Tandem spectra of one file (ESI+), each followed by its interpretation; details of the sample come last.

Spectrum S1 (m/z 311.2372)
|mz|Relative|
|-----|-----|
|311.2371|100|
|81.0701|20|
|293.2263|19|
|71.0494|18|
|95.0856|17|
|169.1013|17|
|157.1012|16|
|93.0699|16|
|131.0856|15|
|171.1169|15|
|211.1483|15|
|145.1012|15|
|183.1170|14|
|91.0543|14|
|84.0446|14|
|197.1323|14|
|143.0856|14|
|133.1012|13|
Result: Precursor loses H2O to 293.2263. Assigned ions: 293.2263 C22H29+, 81.0701 C6H9+, 71.0494 C4H7O+. A weak lead: FA 22:6, C22H32O2, [M+H-H2O]+. (p = 0.54). Elutes at 5.8 min.

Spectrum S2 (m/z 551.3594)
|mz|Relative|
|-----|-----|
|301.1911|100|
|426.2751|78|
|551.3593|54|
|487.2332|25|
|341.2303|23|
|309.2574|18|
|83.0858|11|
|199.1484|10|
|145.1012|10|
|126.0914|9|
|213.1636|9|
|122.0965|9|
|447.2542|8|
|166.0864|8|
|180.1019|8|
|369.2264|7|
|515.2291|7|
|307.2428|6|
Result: Fragments with one fitting formula: 166.0864 C9H12NO2+, 145.1012 C11H13+, 126.0914 C7H12NO+, 122.0965 C8H12N+, 83.0858 C6H11+. Ranked ion formulas (unconfirmed): C32H47N4O4+, score 0.14. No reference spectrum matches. Elutes at 5.9 min.

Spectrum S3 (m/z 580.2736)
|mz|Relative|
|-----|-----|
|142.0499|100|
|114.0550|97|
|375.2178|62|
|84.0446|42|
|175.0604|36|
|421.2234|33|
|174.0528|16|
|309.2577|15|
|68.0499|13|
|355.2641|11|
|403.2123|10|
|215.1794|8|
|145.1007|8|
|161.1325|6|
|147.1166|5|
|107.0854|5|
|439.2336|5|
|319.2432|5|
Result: Fragments with one fitting formula: 161.1325 C12H17+, 145.1007 C11H13+, 142.0499 C6H8NO3+, 114.0550 C5H8NO2+, 84.0446 C4H6NO+, 68.0499 C4H6N+. Possible markers: 84.0446 (glutamate or glutamine fragment). Ranked ion formulas (unconfirmed): C27H43NNaO11+, score 0.09. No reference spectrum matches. Elutes at 6.0 min.

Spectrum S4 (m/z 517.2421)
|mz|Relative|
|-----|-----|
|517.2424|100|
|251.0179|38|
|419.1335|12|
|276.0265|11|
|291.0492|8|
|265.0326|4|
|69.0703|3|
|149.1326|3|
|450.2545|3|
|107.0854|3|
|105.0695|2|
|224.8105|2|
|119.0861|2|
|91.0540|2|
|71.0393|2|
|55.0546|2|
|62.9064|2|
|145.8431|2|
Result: Fragments with one fitting formula: 149.1326 C11H17+, 119.0861 C9H11+, 107.0854 C8H11+, 105.0695 C8H9+, 91.0540 C7H7+, 69.0703 C5H9+, 55.0546 C4H7+. Ranked ion formulas (unconfirmed): C28H37O9+, score 0.16. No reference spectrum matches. Elutes at 6.0 min.

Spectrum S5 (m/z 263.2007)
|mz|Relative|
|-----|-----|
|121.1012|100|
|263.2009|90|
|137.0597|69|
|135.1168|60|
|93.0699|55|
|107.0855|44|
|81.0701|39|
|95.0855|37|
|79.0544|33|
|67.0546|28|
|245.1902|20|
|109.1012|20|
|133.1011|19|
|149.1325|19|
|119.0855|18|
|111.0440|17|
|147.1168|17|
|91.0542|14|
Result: Precursor loses H2O to 245.1902. Fragment formulas: 137.0597 C8H9O2+, 135.1168 C10H15+, 93.0699 C7H9+. A weak lead: FA 17:3;O, C17H28O3, [M+H-H2O]+. (p = 0.55). Elutes at 6.0 min.

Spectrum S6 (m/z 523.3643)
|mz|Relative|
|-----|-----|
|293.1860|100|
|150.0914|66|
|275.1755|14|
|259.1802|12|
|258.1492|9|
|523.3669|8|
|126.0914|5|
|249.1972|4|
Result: Best ion formula, uncertain: C30H51O7+. A better scan would help confirm this. Some main peaks are unassigned, so the spectrum may be mixed. Elutes at 6.1 min.

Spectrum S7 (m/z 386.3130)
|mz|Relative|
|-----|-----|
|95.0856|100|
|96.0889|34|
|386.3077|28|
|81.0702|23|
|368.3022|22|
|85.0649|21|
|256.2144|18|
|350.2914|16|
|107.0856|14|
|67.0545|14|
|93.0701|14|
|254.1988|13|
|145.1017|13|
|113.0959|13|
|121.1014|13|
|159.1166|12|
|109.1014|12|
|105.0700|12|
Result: Precursor loses H2O to 368.3022, 2 H2O to 350.2914. Fragments with one fitting formula: 145.1017 C11H13+, 113.0959 C7H13O+, 107.0856 C8H11+, 95.0856 C7H11+, 93.0701 C7H9+, 85.0649 C5H9O+, 81.0702 C6H9+, 67.0545 C5H7+. Formula: undetermined. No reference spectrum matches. Elutes at 6.1 min.

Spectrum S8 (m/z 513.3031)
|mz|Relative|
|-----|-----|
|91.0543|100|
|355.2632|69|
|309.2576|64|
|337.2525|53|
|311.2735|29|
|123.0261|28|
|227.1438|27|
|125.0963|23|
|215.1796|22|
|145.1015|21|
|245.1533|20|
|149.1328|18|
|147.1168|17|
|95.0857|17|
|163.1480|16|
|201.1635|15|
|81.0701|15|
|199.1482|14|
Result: Fragments with one fitting formula: 163.1480 C12H19+, 149.1328 C11H17+, 147.1168 C11H15+, 145.1015 C11H13+, 125.0963 C8H13O+, 95.0857 C7H11+, 91.0543 C7H7+, 81.0701 C6H9+. Possible markers: 91.0543 (benzyl or tropylium). Ranked ion formulas (unconfirmed): C31H45O4S+, score 0.21; C25H46NaO9+, score 0.12. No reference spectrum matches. Elutes at 6.1 min.

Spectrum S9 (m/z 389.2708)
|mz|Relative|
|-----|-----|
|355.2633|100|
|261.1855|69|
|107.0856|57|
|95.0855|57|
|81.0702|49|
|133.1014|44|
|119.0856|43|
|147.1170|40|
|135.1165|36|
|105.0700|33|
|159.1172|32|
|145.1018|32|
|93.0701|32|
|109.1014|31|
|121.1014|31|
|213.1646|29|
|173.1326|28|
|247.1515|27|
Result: Fragments with one fitting formula: 147.1170 C11H15+, 135.1165 C10H15+, 133.1014 C10H13+, 119.0856 C9H11+, 107.0856 C8H11+, 105.0700 C8H9+, 95.0855 C7H11+, 81.0702 C6H9+. Formula: undetermined. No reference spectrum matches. Elutes at 6.2 min.

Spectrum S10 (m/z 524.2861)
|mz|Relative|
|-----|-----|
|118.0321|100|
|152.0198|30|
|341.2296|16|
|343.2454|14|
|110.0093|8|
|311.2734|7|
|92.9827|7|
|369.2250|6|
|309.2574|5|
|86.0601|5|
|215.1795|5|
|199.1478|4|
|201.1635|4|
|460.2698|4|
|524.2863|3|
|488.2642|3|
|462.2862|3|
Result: Ranked ion formulas (unconfirmed): C28H46NO4S2+, score 0.30. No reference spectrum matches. Elutes at 6.3 min.

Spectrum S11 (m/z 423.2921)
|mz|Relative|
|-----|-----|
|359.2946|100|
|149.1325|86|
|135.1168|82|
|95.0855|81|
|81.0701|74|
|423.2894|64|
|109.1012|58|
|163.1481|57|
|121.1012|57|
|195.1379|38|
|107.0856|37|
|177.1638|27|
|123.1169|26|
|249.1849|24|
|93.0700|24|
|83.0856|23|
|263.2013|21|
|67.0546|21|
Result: Fragments with one fitting formula: 163.1481 C12H19+, 149.1325 C11H17+, 135.1168 C10H15+, 123.1169 C9H15+, 109.1012 C8H13+, 107.0856 C8H11+, 95.0855 C7H11+, 81.0701 C6H9+. Ranked ion formulas (unconfirmed): C25H43O3S+, score 0.19. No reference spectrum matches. Elutes at 6.3 min.

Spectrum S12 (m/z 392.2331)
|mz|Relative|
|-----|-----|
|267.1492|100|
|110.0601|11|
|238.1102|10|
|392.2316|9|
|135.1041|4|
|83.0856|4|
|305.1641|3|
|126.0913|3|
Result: Best ion formula, uncertain: C24H30N3O2+. (p = 0.52). Elutes at 6.3 min.
Candidates for C24H29N3O2 [M+H]+, with the chance of each: O=C(NC1CCCCC1)N1CC2CC(C1)c1c(-c3ccccc3)ccc(=O)n1C2 (10%) | not listed (90%)

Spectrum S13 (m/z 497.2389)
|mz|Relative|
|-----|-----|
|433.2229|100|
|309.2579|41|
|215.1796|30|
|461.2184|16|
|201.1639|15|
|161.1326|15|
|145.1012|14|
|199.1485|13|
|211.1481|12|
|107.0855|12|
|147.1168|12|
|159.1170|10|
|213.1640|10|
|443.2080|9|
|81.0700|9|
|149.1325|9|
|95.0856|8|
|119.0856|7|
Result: Precursor loses 2 H2O to 461.2184, CH2O2 + H2O to 433.2229. Ranked ion formulas (unconfirmed): C25H37O10+, score 0.85; C26H41O5S2+, score 0.08. Under C25H37O10+: fragments: 461.2184 C25H33O8+, 433.2229 C24H33O7+, 215.1796 C16H23+. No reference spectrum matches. Elutes at 6.3 min.

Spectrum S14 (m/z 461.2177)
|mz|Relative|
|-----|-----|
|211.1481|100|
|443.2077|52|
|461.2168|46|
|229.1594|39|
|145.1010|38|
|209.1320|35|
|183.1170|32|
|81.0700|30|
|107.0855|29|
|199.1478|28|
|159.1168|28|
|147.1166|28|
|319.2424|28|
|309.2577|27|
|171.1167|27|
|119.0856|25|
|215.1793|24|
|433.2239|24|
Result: Precursor loses H2O to 443.2077. Best ion formula, uncertain: C25H33O8+. (p = 0.80). Elutes at 6.4 min.

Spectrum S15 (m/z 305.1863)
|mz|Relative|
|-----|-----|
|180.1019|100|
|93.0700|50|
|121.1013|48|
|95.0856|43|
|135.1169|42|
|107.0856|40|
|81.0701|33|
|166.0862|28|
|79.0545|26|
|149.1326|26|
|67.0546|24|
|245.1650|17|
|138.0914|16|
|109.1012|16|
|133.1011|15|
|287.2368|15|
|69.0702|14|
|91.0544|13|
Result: Precursor loses C2H4O2 to 245.1650. Fragments with one fitting formula: 149.1326 C11H17+, 135.1169 C10H15+, 107.0856 C8H11+, 95.0856 C7H11+, 93.0700 C7H9+, 81.0701 C6H9+, 79.0545 C6H7+, 67.0546 C5H7+. Ranked ion formulas (unconfirmed): C17H25N2O3+, score 0.73. Top candidate: [M+H]+ of C17H24N2O3. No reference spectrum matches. Elutes at 6.4 min.

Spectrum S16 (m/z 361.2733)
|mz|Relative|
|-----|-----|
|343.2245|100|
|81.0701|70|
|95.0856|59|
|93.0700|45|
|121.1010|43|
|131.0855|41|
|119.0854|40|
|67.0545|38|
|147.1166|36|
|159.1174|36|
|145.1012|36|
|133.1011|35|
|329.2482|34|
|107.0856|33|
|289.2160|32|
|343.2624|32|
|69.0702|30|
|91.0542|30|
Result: Precursor loses H2O to 343.2624, CH4O to 329.2482. Peaks explained: 95.0856 C7H11+, 81.0701 C6H9+. Composition C23H37O3+; not identified further. (p = 1.00). Elutes at 6.4 min.

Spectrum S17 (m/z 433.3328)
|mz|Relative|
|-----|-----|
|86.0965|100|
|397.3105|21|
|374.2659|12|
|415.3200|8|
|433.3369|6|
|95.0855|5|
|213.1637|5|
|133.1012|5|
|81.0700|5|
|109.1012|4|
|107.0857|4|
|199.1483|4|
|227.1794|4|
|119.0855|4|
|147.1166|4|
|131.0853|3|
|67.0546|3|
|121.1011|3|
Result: Precursor loses 2 H2O to 397.3105. Fragments with one fitting formula: 133.1012 C10H13+, 95.0855 C7H11+, 86.0965 C5H12N+. Possible markers: 86.0965 (leucine or isoleucine immonium). Ranked ion formulas (unconfirmed): C28H41N4+, score 0.12. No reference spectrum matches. Elutes at 6.4 min.

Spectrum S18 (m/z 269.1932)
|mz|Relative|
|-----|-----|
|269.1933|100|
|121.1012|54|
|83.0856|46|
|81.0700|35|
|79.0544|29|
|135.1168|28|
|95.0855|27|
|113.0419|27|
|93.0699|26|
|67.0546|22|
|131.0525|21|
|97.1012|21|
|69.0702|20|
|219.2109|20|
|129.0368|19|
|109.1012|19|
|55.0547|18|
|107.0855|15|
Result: Peaks explained: 135.1168 C10H15+, 83.0856 C6H11+, 81.0700 C6H9+, 79.0544 C6H7+. Best ion formula, uncertain: C16H29OS+. (p = 0.59). Elutes at 6.5 min.

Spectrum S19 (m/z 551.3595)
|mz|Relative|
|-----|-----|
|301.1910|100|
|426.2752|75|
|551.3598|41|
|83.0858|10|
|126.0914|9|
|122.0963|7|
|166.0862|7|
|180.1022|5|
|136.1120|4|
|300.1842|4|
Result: Best ion formula, uncertain: C32H47N4O4+. (p = 0.50). Elutes at 6.5 min.

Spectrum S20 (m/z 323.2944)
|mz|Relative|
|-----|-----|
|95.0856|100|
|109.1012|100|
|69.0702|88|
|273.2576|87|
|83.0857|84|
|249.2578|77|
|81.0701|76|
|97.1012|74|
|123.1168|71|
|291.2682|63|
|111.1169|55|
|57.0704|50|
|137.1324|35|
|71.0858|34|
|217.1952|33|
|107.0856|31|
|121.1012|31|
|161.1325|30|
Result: Precursor loses CH4O to 291.2682. A weak lead: FA 20:1;O methyl ester, C21H40O3, [M+H-H2O]+. (p = 0.50). Elutes at 6.5 min.

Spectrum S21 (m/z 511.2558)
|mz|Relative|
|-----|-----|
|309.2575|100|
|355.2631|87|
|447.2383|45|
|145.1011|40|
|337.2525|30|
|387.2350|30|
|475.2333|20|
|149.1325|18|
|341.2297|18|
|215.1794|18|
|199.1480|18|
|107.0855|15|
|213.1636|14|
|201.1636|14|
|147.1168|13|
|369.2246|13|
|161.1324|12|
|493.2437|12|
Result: Fragments with one fitting formula: 161.1324 C12H17+, 149.1325 C11H17+, 147.1168 C11H15+, 145.1011 C11H13+, 107.0855 C8H11+. Ranked ion formulas (unconfirmed): C27H43O5S2+, score 0.13. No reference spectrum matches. Elutes at 6.5 min.

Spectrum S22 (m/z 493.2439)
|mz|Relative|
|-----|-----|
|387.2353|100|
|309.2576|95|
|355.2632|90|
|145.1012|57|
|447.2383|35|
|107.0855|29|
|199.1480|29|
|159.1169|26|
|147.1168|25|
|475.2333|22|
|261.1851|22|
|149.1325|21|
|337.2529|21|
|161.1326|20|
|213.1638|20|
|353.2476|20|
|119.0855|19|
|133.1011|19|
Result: Precursor loses H2O to 475.2333, CH2O2 to 447.2383. Fragments with one fitting formula: 161.1326 C12H17+, 159.1169 C12H15+, 149.1325 C11H17+, 147.1168 C11H15+, 145.1012 C11H13+, 133.1011 C10H13+, 119.0855 C9H11+, 107.0855 C8H11+. Ranked ion formulas (unconfirmed): C27H41O4S2+, score 0.10. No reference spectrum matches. Elutes at 6.5 min.

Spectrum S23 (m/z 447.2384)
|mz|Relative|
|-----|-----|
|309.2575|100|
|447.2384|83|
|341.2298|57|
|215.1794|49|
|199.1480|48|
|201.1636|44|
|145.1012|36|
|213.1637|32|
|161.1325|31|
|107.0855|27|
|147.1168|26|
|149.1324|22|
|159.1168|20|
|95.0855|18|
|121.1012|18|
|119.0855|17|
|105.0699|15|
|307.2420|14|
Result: Fragments with one fitting formula: 161.1325 C12H17+, 159.1168 C12H15+, 149.1324 C11H17+, 147.1168 C11H15+, 145.1012 C11H13+, 119.0855 C9H11+, 107.0855 C8H11+, 95.0855 C7H11+. Formula: undetermined. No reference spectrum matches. Elutes at 6.6 min.

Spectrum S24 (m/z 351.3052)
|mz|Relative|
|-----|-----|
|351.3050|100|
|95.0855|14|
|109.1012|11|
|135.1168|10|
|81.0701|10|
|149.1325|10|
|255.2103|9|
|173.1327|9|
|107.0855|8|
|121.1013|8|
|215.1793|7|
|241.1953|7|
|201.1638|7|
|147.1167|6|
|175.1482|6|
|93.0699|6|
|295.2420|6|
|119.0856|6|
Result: Precursor loses C4H8 to 295.2420. Best ion formula, uncertain: C26H39+. (p = 0.74). Elutes at 6.6 min.

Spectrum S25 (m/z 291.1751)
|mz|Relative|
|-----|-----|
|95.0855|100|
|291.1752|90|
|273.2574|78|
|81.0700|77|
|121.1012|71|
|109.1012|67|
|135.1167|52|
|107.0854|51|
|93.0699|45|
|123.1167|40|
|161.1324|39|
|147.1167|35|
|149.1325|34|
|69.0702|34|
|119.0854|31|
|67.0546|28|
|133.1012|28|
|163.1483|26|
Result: Best ion formula, uncertain: C21H23O+. This ion alone may not settle the call. (p = 0.71). Elutes at 6.6 min.

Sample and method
Source given for the study: environmental samples
MS platform: Q Exactive
Preparation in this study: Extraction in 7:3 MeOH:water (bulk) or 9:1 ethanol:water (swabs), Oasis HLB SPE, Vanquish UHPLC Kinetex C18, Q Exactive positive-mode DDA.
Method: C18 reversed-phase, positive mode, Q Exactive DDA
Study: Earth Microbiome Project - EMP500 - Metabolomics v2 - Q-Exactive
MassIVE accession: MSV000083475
